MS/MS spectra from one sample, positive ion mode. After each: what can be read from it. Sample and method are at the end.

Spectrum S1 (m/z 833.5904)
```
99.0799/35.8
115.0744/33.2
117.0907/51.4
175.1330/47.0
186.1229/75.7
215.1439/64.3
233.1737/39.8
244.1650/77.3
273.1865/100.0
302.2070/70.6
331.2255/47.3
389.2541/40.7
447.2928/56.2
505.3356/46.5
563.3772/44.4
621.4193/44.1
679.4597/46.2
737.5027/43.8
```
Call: Small ions: 117.0907 C6H13O2+. No formula scored well. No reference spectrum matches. RT 516 s.

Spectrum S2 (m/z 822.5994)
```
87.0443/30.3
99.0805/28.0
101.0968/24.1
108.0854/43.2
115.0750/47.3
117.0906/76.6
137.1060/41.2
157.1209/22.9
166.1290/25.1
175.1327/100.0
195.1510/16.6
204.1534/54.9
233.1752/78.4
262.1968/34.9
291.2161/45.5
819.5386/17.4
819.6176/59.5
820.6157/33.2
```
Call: Tentative composition C47H85NO8P+. RT 516 s.
Peak formulas, by exact mass: 291.2161 C15H31O5+ | 233.1752 C12H25O4+ | 175.1327 C9H19O3+ | 117.0906 C6H13O2+ | 115.0750 C6H11O2+ | 101.0968 C6H13O+ | 99.0805 C6H11O+ | 87.0443 C4H7O2+

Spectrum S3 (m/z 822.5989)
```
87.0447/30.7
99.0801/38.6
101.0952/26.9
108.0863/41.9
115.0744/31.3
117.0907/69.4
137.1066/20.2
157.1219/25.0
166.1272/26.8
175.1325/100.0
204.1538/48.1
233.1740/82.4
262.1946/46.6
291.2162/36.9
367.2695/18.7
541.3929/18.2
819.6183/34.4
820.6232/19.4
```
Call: Tentative composition C47H85NO8P+. RT 517 s.
Peak formulas, by exact mass: 291.2162 C15H31O5+ | 233.1740 C12H25O4+ | 175.1325 C9H19O3+ | 157.1219 C9H17O2+ | 117.0907 C6H13O2+ | 115.0744 C6H11O2+ | 101.0952 C6H13O+ | 99.0801 C6H11O+ | 87.0447 C4H7O2+
